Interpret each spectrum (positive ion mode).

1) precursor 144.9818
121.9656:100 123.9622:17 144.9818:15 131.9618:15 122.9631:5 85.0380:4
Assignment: Reads as inorganic or metal-containing ion. Confidence 0.80. It comes off at 9.4 min.

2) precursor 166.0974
124.0866:100[C6H10N3+ (C2H2O lost)] 166.0970:71[C8H12N3O+ (precursor)] 125.0711:7[C6H9N2O+ (C2H3N lost)] 123.0868:4
Assignment: C8H12N3O+; most likely C8H11N3O as [M+H]+. No structure assigned. Confidence 0.88. It comes off at 9.6 min.
Possible structures for C8H11N3O [M+H]+ (probability): CC(=O)Nc1ccc(C)c(N)n1 (in silico) (0.08) | CC(=O)Nc1cc(C)cc(N)n1 (in silico) (0.04) | CC(=O)Nc1nc(N)ccc1C (in silico) (0.03) | none of these (0.85)

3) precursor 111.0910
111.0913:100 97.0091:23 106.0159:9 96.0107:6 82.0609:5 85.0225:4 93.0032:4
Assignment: Ion formula probably C6H11N2+. A better scan would help confirm this. It comes off at 9.6 min.

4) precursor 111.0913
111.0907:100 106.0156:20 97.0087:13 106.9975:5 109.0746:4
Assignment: Ion formula probably C6H11N2+. It comes off at 9.7 min.

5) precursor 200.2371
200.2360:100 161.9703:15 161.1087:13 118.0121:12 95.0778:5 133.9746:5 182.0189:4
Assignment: Ion formula probably C13H30N+. It comes off at 9.7 min.

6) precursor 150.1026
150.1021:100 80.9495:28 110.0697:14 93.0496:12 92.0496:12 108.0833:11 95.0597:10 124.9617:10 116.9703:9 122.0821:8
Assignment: Ion formula probably C8H12N3+. A better scan would help confirm this. It comes off at 9.8 min.

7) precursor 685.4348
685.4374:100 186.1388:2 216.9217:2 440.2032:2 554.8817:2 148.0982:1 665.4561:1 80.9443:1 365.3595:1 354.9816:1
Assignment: Ion formula probably C42H63NaO4P+. This ion alone may not settle the call. It comes off at 9.8 min.

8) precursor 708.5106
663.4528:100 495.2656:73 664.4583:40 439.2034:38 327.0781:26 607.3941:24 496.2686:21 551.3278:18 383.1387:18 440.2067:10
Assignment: Mass differences fit C2H7N to 663.4528. Formula candidates: C37H75NO9P+ (94% of fragment height). It comes off at 9.9 min.

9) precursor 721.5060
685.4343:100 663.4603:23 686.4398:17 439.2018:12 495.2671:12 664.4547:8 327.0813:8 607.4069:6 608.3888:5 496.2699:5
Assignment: Ion formula probably C44H70N2O4P+. This ion alone may not settle the call. Some main peaks are unassigned, so the spectrum may be mixed. It comes off at 9.9 min.

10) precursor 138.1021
138.1010:100[C7H12N3+ (precursor)] 121.0625:7 95.0600:5[C5H7N2+ (C2H5N lost)] 83.0615:5[C4H7N2+ (C3H5N lost)] 111.0913:5[C6H11N2+ (HCN lost)] 122.0690:4 123.0804:4 98.0642:3
Assignment: C7H12N3+; most likely C7H11N3 as [M+H]+. No structure assigned. Confidence 0.94. It comes off at 9.9 min.

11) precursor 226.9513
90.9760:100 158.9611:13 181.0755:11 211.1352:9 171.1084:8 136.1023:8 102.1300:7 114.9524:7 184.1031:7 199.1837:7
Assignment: Reads as salt cluster ion (C3H3O6Na4+). A better scan would help confirm this. Confidence 0.95. It comes off at 9.9 min.

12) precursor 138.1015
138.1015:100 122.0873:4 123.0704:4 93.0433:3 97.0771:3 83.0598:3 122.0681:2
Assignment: Ion formula probably C7H12N3+. It comes off at 9.9 min.

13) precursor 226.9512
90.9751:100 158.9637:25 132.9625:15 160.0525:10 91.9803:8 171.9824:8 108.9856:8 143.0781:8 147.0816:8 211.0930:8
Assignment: Reads as salt cluster ion (C3H3O6Na4+). A better scan would help confirm this. Confidence 0.95. It comes off at 9.9 min.

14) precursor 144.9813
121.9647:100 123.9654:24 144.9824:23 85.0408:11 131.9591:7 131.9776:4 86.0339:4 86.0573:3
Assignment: Reads as inorganic or metal-containing ion. A better scan would help confirm this. Confidence 0.78. It comes off at 9.9 min.

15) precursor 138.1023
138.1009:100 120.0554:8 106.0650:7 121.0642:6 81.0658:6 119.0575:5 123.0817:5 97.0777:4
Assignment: Ion formula probably C7H12N3+. It comes off at 10.0 min.

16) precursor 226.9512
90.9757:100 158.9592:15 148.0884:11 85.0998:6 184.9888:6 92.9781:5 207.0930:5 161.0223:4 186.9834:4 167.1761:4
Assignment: Reads as salt cluster ion (C3H3O6Na4+). A better scan would help confirm this. Confidence 0.95. It comes off at 10.0 min.

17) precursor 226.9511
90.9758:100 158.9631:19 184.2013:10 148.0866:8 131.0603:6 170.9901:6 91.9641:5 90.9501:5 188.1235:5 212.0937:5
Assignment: Reads as salt cluster ion (C3H3O6Na4+). Confidence 0.97. It comes off at 10.0 min.

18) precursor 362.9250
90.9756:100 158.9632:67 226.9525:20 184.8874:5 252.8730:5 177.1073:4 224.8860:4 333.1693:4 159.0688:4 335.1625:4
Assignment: Reads as salt cluster ion (C5H5O10Na6+). Confidence 0.94. It comes off at 10.0 min.

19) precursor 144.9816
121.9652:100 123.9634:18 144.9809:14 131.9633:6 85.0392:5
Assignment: Reads as inorganic or metal-containing ion. Confidence 0.80. It comes off at 10.0 min.

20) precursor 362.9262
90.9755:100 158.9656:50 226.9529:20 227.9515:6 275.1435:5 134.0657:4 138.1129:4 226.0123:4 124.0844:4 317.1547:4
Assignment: Reads as inorganic or metal-containing ion. Confidence 0.80. It comes off at 10.0 min.

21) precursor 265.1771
207.1231:100[C10H15N4O+ (C2H6N2 lost)] 206.1384:67[C10H16N5+ (C2H5NO lost)] 165.1137:49[C8H13N4+] 148.0866:46[C8H10N3+] 83.0596:15[C4H7N2+] 124.0866:15[C6H10N3+] 166.1158:14 265.1746:9[C12H21N6O+ (precursor)] 125.0769:7 208.1281:7
Assignment: Ion formula probably C12H21N6O+. This ion alone may not settle the call. Confidence 0.61. It comes off at 10.0 min.

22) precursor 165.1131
124.0873:100[C6H10N3+ (C2H3N lost)] 165.1113:58[C8H13N4+ (precursor)] 148.0893:31 107.0581:14 83.0574:12 125.0796:8 149.0910:7 150.9560:6 96.0556:5[C4H6N3+ (C4H7N lost)] 135.9686:5
Assignment: The ion is C8H13N4+. A better scan would help confirm this. Confidence 0.98. It comes off at 10.0 min.

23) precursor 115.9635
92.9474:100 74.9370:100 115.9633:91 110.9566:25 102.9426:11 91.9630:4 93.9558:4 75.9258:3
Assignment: Reads as inorganic or metal-containing ion. Confidence 0.80. It comes off at 10.0 min.

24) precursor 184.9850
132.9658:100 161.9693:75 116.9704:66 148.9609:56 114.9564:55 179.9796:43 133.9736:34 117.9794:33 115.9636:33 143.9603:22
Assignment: Reads as inorganic or metal-containing ion. Confidence 0.80. It comes off at 10.0 min.

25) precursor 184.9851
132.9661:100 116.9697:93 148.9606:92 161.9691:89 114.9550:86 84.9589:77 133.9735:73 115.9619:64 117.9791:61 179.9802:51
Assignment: Reads as inorganic or metal-containing ion. Confidence 0.80. It comes off at 10.1 min.

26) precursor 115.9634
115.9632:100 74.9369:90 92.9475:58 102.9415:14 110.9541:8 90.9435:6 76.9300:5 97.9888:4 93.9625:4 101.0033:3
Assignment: Reads as inorganic or metal-containing ion. Confidence 0.80. It comes off at 10.1 min.

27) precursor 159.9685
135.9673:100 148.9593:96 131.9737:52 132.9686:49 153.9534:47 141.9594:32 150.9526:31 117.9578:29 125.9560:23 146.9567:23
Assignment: Reads as inorganic or metal-containing ion. A better scan would help confirm this. Confidence 0.78. It comes off at 10.1 min.

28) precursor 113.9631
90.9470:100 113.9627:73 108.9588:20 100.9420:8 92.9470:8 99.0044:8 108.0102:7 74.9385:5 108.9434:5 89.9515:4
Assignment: Reads as inorganic or metal-containing ion. Confidence 0.80. It comes off at 10.1 min.

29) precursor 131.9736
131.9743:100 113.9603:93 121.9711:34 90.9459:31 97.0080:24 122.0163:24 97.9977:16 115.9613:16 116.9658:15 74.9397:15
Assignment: Reads as iron adduct ion (FeC2H6NO2+). A better scan would help confirm this. Confidence 0.95. It comes off at 10.1 min.

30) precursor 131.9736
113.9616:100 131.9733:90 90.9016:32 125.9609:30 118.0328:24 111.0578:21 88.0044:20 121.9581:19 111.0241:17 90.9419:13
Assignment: Reads as inorganic or metal-containing ion. A better scan would help confirm this. Confidence 0.78. It comes off at 10.1 min.

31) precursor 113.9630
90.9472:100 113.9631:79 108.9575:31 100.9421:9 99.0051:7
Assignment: Reads as iron adduct ion (FeC2H4NO+). A better scan would help confirm this. Confidence 0.93. It comes off at 10.1 min.

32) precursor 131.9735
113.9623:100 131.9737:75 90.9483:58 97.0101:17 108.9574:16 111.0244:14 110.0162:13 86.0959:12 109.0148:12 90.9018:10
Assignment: Reads as inorganic or metal-containing ion. Confidence 0.80. It comes off at 10.1 min.

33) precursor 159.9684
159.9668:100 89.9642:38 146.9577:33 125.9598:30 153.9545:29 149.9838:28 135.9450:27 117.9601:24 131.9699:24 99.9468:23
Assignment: Reads as inorganic or metal-containing ion. A better scan would help confirm this. Confidence 0.78. It comes off at 10.1 min.

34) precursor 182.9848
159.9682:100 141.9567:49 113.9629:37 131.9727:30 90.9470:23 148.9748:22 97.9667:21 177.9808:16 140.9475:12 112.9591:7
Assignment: Reads as inorganic or metal-containing ion. Confidence 0.80. It comes off at 10.1 min.

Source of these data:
Species named by the depositors: Escherichia coli
Instrument: maXis 4G
Extract: solid-phase extraction, methanol eluate
Medium: tryptic soy broth
Material: culture supernatant
Study: AMG Bloom Attack
MassIVE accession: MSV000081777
